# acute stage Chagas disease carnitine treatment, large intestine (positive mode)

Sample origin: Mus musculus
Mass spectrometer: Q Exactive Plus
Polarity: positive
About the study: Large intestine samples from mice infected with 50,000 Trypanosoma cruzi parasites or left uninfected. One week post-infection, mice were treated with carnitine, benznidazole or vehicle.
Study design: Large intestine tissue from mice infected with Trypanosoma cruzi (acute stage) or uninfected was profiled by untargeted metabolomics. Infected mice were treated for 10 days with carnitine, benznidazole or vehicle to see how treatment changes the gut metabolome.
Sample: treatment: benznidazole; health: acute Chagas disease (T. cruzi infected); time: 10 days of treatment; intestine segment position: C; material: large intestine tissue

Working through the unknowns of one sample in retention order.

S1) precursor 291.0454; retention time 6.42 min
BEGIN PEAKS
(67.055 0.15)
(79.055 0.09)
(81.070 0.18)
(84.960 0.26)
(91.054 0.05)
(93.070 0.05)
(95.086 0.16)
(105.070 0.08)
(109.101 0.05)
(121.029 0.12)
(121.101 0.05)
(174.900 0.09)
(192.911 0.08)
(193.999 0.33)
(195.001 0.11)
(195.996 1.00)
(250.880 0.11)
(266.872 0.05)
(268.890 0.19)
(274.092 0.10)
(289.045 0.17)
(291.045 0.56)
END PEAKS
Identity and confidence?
Small ions: 105.070 C8H9+, 93.070 C7H9+, 91.054 C7H7+, 81.070 C6H9+, 79.055 C6H7+, 67.055 C5H7+.

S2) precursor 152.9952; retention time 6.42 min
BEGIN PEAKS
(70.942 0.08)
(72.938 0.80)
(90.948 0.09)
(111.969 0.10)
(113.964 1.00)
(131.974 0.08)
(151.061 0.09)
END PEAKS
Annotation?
Reads as inorganic or metal-containing ion.

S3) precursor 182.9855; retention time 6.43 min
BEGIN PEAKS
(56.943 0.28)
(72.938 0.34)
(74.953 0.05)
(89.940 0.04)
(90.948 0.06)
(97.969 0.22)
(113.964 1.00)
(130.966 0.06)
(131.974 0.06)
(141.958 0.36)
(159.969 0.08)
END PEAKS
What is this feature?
Reads as inorganic or metal-containing ion.

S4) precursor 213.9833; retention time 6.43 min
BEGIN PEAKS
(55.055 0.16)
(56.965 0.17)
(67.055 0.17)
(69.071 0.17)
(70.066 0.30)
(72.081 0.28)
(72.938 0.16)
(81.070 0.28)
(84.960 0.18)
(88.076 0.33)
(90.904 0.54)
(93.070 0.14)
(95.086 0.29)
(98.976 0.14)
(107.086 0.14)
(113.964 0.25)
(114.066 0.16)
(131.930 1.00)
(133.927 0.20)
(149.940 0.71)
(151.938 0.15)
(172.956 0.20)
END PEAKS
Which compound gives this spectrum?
Reads as inorganic or metal-containing ion. This scan alone may not settle the call.

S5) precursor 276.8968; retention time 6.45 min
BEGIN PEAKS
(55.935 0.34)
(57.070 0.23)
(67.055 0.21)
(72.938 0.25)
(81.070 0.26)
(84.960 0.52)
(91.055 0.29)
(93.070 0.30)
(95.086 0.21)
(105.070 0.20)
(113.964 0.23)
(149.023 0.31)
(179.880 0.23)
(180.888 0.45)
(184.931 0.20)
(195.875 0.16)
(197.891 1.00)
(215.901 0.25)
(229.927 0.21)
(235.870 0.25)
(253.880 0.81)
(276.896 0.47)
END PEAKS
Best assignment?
Reads as inorganic or metal-containing ion.

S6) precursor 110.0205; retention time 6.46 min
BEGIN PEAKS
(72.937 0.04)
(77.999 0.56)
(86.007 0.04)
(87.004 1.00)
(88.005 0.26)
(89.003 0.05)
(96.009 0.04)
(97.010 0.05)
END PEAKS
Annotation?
Likely magnesium adduct ion: MgC2H4N3O+. This scan alone may not settle the call.

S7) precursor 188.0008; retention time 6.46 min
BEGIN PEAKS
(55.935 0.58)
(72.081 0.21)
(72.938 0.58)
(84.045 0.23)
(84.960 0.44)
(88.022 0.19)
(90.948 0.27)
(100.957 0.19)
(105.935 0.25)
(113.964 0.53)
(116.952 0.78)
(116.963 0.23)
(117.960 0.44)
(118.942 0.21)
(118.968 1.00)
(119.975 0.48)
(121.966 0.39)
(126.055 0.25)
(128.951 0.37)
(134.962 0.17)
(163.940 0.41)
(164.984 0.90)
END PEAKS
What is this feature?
Reads as inorganic or metal-containing ion.

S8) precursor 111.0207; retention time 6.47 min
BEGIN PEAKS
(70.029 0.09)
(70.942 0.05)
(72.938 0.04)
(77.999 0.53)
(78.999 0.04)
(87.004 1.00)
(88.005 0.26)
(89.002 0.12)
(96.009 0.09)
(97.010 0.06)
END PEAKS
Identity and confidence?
Small ions: 96.009 C4H2NO2+.

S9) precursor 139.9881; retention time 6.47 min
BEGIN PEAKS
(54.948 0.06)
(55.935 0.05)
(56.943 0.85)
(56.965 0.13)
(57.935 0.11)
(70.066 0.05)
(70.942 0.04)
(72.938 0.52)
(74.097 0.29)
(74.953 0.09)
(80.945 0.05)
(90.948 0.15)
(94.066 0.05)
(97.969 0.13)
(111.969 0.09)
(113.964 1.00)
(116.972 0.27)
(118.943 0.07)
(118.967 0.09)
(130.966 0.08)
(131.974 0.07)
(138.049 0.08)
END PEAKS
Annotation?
Reads as inorganic or metal-containing ion.

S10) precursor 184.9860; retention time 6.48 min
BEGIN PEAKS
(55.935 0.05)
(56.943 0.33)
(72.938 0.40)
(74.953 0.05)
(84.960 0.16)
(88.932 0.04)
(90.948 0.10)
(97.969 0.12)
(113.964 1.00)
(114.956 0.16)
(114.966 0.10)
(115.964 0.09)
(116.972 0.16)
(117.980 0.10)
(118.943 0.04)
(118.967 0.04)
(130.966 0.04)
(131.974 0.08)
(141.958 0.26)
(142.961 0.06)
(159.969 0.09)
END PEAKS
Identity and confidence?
Reads as inorganic or metal-containing ion.

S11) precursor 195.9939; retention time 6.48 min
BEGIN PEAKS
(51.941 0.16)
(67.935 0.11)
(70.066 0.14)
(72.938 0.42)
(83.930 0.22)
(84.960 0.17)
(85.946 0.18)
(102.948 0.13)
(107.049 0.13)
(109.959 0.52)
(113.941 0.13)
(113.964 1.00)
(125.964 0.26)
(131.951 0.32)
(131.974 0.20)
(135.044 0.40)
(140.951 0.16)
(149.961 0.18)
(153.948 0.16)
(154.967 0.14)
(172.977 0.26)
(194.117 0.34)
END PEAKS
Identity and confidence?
Reads as inorganic or metal-containing ion.

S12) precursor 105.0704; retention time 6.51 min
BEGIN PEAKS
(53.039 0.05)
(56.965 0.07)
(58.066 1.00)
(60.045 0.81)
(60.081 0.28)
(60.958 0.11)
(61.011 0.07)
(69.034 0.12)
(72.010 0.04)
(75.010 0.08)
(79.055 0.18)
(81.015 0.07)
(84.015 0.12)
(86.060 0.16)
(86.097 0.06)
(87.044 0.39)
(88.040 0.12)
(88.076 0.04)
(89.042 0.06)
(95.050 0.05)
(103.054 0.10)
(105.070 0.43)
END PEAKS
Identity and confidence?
Best ion formula, uncertain: C8H9+. Possibly formed in the source. Much of the strong signal is not assigned to this ion.

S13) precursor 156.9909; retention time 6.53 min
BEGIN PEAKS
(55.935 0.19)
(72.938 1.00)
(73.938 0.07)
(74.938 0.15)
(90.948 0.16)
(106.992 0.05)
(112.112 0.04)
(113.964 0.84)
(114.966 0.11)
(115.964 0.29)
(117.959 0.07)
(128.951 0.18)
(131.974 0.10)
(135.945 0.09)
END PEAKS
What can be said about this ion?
Reads as inorganic or metal-containing ion.

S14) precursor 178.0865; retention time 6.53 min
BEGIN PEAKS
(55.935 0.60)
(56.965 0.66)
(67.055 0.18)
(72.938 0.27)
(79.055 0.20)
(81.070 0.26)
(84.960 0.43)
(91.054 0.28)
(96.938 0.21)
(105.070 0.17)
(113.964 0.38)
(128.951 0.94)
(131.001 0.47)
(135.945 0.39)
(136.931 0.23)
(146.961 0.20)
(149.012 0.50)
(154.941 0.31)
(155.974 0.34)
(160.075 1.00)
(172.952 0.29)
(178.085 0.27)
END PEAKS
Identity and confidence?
Best ion formula, uncertain: C10H12NO2+. This scan alone may not settle the call. Much of the strong signal is not assigned to this ion.

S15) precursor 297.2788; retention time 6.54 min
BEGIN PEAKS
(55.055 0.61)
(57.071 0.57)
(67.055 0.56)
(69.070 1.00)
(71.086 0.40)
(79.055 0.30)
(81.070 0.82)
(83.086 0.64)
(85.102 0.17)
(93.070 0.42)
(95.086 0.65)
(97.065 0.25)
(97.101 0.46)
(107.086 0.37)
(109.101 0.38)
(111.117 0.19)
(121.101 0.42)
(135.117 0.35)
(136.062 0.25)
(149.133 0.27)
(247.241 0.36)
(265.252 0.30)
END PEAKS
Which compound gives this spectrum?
Tentatively the lipid FA 18:1 methyl ester (C19H36O2, [M+H]+).
Fragment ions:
- m/z 55.055 C4H7+
- m/z 57.071 C4H9+
- m/z 67.055 C5H7+
- m/z 69.070 C5H9+
- m/z 71.086 C5H11+
- m/z 79.055 C6H7+
- m/z 81.070 C6H9+
- m/z 83.086 C6H11+
- m/z 85.102 C6H13+
- m/z 93.070 C7H9+
- m/z 95.086 C7H11+
- m/z 97.065 C6H9O+
- m/z 97.101 C7H13+
- m/z 107.086 C8H11+ (loss of C11H26O2)
- m/z 109.101 C8H13+ (loss of C11H24O2)
- m/z 111.117 C8H15+ (loss of C11H22O2)
- m/z 121.101 C9H13+ (loss of C10H24O2)
- m/z 135.117 C10H15+ (loss of C9H22O2)
- m/z 149.133 C11H17+ (loss of C8H20O2)
- m/z 247.241 C18H31+ (loss of CH6O2)

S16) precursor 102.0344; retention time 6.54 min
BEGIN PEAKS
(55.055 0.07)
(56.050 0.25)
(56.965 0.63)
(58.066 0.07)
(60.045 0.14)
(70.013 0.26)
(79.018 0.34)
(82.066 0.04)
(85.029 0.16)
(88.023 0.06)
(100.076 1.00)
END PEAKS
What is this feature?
Not annotated.

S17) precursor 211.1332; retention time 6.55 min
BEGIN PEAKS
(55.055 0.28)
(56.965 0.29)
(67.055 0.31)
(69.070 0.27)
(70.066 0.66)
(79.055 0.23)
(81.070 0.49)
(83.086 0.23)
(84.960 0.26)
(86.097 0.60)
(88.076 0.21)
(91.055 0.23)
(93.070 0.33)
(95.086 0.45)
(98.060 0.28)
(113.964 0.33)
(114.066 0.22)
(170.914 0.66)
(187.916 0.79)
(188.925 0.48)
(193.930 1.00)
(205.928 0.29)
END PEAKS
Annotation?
Small ions: 95.086 C7H11+, 93.070 C7H9+, 91.055 C7H7+, 88.076 C4H10NO+, 86.097 C5H12N+, 83.086 C6H11+, 81.070 C6H9+, 79.055 C6H7+, 69.070 C5H9+, 67.055 C5H7+, 55.055 C4H7+. Often a marker: 91.055 (benzyl or tropylium), 86.097 (leucine or isoleucine immonium); isomers are possible.

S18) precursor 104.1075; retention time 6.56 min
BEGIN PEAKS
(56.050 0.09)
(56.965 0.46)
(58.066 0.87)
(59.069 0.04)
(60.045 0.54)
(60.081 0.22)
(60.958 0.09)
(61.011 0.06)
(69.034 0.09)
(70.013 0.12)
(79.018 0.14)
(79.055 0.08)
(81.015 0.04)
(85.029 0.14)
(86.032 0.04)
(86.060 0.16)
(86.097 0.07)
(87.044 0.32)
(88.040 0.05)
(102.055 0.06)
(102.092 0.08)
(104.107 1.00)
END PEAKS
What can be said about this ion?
Best ion formula, uncertain: C5H14NO+.
Fragment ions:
- m/z 56.050 C3H6N+ (loss of C2H8O)
- m/z 58.066 C3H8N+ (loss of C2H6O)
- m/z 60.045 C2H6NO+ (loss of C3H8)
- m/z 60.081 C3H10N+ (loss of C2H4O)
- m/z 86.097 C5H12N+ (loss of H2O)
- m/z 104.107 precursor

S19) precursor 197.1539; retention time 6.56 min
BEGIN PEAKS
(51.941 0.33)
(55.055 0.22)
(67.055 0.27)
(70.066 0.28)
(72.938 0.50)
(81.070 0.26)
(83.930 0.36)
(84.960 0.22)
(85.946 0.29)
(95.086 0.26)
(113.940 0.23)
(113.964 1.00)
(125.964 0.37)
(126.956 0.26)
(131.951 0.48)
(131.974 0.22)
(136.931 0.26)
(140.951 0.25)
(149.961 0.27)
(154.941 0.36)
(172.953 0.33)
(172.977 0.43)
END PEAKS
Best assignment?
Small ions: 95.086 C7H11+, 81.070 C6H9+, 67.055 C5H7+, 55.055 C4H7+.

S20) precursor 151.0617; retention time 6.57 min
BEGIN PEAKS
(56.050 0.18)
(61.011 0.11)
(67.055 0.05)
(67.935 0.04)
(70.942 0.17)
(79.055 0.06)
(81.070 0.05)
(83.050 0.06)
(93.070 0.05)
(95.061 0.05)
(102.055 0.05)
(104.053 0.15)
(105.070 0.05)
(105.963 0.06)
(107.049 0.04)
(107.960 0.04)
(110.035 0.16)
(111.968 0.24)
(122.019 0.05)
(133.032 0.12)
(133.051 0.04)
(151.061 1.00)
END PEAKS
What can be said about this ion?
Best ion formula, uncertain: C6H7N4O+.

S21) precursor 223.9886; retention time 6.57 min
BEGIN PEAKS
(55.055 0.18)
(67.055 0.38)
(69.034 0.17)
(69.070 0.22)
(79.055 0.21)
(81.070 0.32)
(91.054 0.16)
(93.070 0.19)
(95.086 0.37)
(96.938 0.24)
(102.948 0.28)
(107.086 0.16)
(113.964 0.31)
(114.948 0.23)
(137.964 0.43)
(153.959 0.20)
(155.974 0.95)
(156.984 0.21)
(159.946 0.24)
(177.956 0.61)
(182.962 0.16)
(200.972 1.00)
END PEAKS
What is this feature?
Reads as inorganic or metal-containing ion. This scan alone may not settle the call.

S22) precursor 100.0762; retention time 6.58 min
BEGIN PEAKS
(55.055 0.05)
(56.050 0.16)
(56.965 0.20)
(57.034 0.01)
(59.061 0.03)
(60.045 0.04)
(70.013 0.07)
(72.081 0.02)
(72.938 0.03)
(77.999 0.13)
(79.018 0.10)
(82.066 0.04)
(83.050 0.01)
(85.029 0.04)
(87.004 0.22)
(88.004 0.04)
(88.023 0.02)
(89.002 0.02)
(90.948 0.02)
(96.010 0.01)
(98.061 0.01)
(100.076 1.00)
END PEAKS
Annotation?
C5H10NO+; most likely C5H9NO as [M+H]+. No structure assigned.
